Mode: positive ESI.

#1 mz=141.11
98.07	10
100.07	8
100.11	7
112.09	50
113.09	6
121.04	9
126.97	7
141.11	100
Tentative composition C6H13N4+. This scan alone may not settle the call. Estimated probability 0.81. Retention 9.0 min.
Structure candidates for C6H12N4 [M+H]+, most likely first: Methenamine, C1N2CN3CN1CN(C2)C3: 0.35; 1,3,5,7-tetrazatricyclo[5.1.1.13,5]decane, C1N2CN1CN1CN(C1)C2: 0.18; 1,3,5-triazatricyclo[3.3.1.03,7]nonan-7-amine, NC12CN3CN(CN1C3)C2: 0.08; not listed: 0.39

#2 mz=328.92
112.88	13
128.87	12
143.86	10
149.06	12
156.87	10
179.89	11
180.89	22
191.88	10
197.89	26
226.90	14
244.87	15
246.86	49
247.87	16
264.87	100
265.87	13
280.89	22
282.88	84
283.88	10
Reads as inorganic or metal-containing ion. This scan alone may not settle the call. Estimated probability 0.72. Retention 10.0 min.

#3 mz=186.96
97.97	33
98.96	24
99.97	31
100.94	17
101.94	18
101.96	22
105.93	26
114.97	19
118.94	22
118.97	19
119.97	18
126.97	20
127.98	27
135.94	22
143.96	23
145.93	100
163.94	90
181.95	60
Reads as inorganic or metal-containing ion. This scan alone may not settle the call. Estimated probability 0.78. Retention 10.0 min.

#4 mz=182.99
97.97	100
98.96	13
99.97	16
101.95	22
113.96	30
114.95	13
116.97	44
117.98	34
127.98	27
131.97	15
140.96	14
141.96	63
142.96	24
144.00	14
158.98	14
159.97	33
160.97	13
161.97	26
Reads as inorganic or metal-containing ion. This scan alone may not settle the call. Estimated probability 0.67. Retention 9.9 min.

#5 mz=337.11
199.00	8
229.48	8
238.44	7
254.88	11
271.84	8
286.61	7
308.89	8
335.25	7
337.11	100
Tentative composition C20H17O5+. May be an in-source fragment. Retention 2.7 min.

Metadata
Species: Homo sapiens
Instrument: maXis
Preparation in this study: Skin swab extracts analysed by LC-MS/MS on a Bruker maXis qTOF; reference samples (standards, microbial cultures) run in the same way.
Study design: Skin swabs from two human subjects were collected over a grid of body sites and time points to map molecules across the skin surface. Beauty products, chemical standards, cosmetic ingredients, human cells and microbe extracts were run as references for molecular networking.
Sample metadata: material: skin swab
Dataset: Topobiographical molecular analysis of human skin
